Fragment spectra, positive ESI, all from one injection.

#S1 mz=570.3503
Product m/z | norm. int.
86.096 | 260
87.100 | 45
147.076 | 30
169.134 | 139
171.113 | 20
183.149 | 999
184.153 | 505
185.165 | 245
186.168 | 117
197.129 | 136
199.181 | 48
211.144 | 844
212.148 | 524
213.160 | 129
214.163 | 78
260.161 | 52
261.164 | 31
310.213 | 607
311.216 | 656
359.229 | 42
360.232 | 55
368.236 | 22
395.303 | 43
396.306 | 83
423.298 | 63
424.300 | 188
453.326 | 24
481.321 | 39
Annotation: Ion formula probably C27H48N5O8+. RT 245 s.
Annotated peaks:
86.096 C5H12N+
169.134 C9H17N2O+
183.149 C10H19N2O+
185.165 C10H21N2O+
197.129 C10H17N2O2+
199.181 C11H23N2O+
211.144 C11H19N2O2+
213.160 C11H21N2O2+
260.161 C11H22N3O4+
310.213 C16H28N3O3+
359.229 C16H31N4O5+
360.232 C25H30NO+
395.303 C21H39N4O3+ loss of C6H9NO5
396.306 C18H42N3O6+ loss of C9H6N2O2
423.298 C22H39N4O4+ loss of C5H9NO4
424.300 C19H42N3O7+ loss of C8H6N2O
Candidates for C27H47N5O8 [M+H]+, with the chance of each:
CC(C)CC(NC(=O)C(CC(C)C)NC(=O)C1CCCN1C(=O)C(N)C(C)C)C(=O)NC(CCC(=O)O)C(=O)O 11%
CCC(C)C(NC(=O)C1CCCN1)C(=O)NC(C(=O)NC(C(=O)NC(CCC(=O)O)C(=O)O)C(C)C)C(C)CC 11%
CCC(C)C(NC(=O)C(CCC(=O)O)NC(=O)C(NC(=O)C(NC(=O)C1CCCN1)C(C)CC)C(C)C)C(=O)O (in silico) 4%
other 74%

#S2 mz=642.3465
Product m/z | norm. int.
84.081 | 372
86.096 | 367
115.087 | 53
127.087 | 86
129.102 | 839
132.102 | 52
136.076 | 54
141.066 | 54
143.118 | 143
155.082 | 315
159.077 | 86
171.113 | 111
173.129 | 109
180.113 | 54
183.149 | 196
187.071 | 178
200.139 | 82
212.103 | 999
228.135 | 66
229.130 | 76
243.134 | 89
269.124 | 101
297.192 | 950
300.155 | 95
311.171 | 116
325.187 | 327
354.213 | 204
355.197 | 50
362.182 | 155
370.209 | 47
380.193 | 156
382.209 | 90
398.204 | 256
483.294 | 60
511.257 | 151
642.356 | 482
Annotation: Ion formula probably C28H48N7O10+. This spectrum alone may not be enough to confirm it. RT 246 s.
Annotated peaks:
84.081 C5H10N+
86.096 C5H12N+
115.087 C5H11N2O+
127.087 C6H11N2O+
129.102 C6H13N2O+
132.102 C6H14NO2+
136.076 C8H10NO+
141.066 C6H9N2O2+
143.118 C7H15N2O+
155.082 C7H11N2O2+
159.077 C6H11N2O3+
171.113 C8H15N2O2+
173.129 C8H17N2O2+
180.113 C9H14N3O+
183.149 C10H19N2O+
187.071 C7H11N2O4+
200.139 C9H18N3O2+
212.103 C9H14N3O3+
228.135 C10H18N3O3+
229.130 C9H17N4O3+
243.134 C11H19N2O4+
269.124 C11H17N4O4+
297.192 C14H25N4O3+
300.155 C13H22N3O5+
370.209 C16H28N5O5+
380.193 C17H26N5O5+
382.209 C17H28N5O5+
511.257 C27H35N4O6+ loss of CH13N3O4

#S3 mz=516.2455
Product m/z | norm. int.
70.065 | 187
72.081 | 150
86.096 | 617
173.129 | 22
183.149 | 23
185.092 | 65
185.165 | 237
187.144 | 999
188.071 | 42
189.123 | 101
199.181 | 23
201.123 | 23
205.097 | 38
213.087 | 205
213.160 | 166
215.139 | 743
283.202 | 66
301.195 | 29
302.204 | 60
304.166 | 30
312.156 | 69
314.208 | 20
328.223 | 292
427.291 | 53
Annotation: Small ions: 86.096 C5H12N+, 72.081 C4H10N+, 70.065 C4H8N+. RT 245 s.

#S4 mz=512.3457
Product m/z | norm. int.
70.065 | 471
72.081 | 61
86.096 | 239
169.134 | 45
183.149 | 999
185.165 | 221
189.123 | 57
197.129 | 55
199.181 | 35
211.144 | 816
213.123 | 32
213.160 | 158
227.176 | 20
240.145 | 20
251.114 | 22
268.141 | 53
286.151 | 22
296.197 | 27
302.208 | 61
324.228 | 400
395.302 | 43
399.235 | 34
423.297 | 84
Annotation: Small ions: 86.096 C5H12N+, 72.081 C4H10N+, 70.065 C4H8N+. RT 248 s.

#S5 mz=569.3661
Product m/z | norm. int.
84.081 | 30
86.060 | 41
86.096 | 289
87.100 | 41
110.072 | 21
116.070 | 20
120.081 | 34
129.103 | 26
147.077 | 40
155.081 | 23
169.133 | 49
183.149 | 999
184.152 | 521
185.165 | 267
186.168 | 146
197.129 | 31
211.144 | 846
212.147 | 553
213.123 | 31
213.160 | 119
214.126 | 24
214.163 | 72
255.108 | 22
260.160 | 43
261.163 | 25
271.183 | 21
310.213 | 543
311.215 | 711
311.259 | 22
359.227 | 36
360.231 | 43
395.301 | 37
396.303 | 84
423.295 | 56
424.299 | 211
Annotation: Likely formula C27H48N6O7 ([M+H]+, ion C27H49N6O7+). RT 247 s.
Annotated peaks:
86.060 C4H8NO+
86.096 C5H12N+
169.133 C9H17N2O+
183.149 C10H19N2O+
185.165 C10H21N2O+
211.144 C11H19N2O2+
213.160 C11H21N2O2+
260.160 C11H22N3O4+
310.213 C16H28N3O3+
Candidates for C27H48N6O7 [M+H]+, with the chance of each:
CCC(C)C(NC(=O)C(C)NC(=O)C(NC(=O)C1CCCN1)C(C)CC)C(=O)NC(C(=O)NCC(=O)O)C(C)C 18%
CC(C)CC(NC(=O)CNC(=O)C(CC(C)C)NC(=O)C1CCCN1)C(=O)NC(CC(C)C)C(=O)NCC(=O)O 4%
CCC(C)C(NC(=O)C(NC(=O)C(CC(C)C)NC(=O)C1CCCN1C(=O)C(N)CCC(N)=O)C(C)C)C(=O)O (in silico) 4%
other 74%

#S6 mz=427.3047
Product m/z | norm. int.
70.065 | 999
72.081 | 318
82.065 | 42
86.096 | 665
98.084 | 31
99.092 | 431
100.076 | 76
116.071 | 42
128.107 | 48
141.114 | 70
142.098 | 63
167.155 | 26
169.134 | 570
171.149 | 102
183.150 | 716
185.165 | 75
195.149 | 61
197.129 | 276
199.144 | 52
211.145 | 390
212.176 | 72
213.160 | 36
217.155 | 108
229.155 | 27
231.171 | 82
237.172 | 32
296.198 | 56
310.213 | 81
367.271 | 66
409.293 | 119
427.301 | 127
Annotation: [M+H]+ of C20H38N6O4; a weak lead is leupeptin, CC(=O)NC(CC(C)C)C(=O)NC(CC(C)C)C(=O)NC(C=O)CCCNC(=N)N or something close to it. Class: Carboxylic acids and derivatives. RT 248 s.
Annotated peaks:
70.065 C4H8N+
72.081 C4H10N+
82.065 C5H8N+
86.096 C5H12N+
99.092 C5H11N2+
100.076 C5H10NO+
116.071 C5H10NO2+
128.107 C7H14NO+
141.114 C6H13N4+
142.098 C6H12N3O+
169.134 C9H17N2O+
171.149 C9H19N2O+
183.150 C10H19N2O+
185.165 C10H21N2O+
195.149 C11H19N2O+
197.129 C10H17N2O2+
199.144 C10H19N2O2+
211.145 C11H19N2O2+
212.176 C11H22N3O+
217.155 C10H21N2O3+
231.171 C11H23N2O3+ loss of C9H16N4O
296.198 C15H26N3O3+ loss of C5H13N3O
310.213 C16H28N3O3+ loss of C4H11N3O
367.271 C19H35N4O3+ loss of CH4N2O
409.293 C20H37N6O3+ loss of H2O
427.301 precursor
Candidates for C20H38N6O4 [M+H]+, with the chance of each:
leupeptin, CC(=O)NC(CC(C)C)C(=O)NC(CC(C)C)C(=O)NC(C=O)CCCNC(=N)N 62%
other 38%

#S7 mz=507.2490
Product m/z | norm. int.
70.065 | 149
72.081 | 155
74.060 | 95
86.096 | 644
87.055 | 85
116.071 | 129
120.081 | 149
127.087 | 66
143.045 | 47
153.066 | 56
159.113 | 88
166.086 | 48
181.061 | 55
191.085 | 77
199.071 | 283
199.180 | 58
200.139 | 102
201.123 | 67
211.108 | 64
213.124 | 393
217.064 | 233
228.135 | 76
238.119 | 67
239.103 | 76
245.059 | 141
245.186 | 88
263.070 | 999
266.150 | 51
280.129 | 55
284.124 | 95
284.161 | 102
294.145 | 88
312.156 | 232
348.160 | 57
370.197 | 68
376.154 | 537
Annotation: Likely formula C21H38N4O8S ([M+H]+, ion C21H39N4O8S+). RT 246 s.
Annotated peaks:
70.065 C4H8N+
72.081 C4H10N+
74.060 C3H8NO+
86.096 C5H12N+
87.055 C3H7N2O+
116.071 C5H10NO2+
120.081 C8H10N+
127.087 C6H11N2O+
143.045 C5H7N2O3+
153.066 C7H9N2O2+
159.113 C7H15N2O2+
166.086 C9H12NO2+
181.061 C8H9N2O3+
199.071 C8H11N2O4+
199.180 C11H23N2O+
200.139 C9H18N3O2+
201.123 C9H17N2O3+
211.108 C10H15N2O3+
213.124 C10H17N2O3+
228.135 C10H18N3O3+
238.119 C11H16N3O3+
239.103 C11H15N2O4+
245.186 C12H25N2O3+
266.150 C13H20N3O3+
280.129 C13H18N3O4+
284.124 C12H18N3O5+
284.161 C13H22N3O4+
294.145 C14H20N3O4+
312.156 C14H22N3O5+ loss of C7H17NO3S
348.160 C14H26N3O5S+ loss of C7H13NO3
370.197 C17H28N3O6+ loss of C4H11NO2S
376.154 C15H26N3O6S+ loss of C6H13NO2
Candidates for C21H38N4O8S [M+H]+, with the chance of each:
CCC(C)C(NC(=O)C(NC(=O)C(CCS(C)=O)NC(=O)C(N)CC(=O)O)C(C)CC)C(=O)O (in silico) 11%
CCC(C)C(NC(=O)C(CC(=O)O)NC(=O)C(CCS(C)=O)NC(=O)C(N)CC(C)C)C(=O)O (in silico) 4%
other 85%

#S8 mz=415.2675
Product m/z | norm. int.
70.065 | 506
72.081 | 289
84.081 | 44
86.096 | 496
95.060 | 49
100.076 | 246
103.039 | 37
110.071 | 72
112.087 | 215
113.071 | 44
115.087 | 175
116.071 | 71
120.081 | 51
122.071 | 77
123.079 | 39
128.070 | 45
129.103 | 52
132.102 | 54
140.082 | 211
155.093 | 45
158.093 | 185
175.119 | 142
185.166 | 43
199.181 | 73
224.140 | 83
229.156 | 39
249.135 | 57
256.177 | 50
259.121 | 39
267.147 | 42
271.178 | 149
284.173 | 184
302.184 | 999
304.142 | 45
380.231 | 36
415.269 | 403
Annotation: Small ions: 158.093 C6H12N3O2+, 140.082 C6H10N3O+, 132.102 C6H14NO2+, 129.103 C6H13N2O+, 122.071 C6H8N3+, 120.081 C8H10N+, 116.071 C5H10NO2+, 115.087 C5H11N2O+, 112.087 C5H10N3+, 110.071 C5H8N3+, 100.076 C5H10NO+, 86.096 C5H12N+, 72.081 C4H10N+, 70.065 C4H8N+. Candidate ion formulas, none certain: C18H35N6O5+, score 0.22. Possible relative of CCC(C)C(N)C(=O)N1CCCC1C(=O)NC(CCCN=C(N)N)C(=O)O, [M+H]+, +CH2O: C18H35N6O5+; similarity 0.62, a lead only. RT 246 s.

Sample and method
Organism: Burkholderia
Instrument: Orbitrap ID-X
Genotype: empty vector control
Method: Orbitrap ID-X LC-MS/MS
Extract: XAD resin
Study: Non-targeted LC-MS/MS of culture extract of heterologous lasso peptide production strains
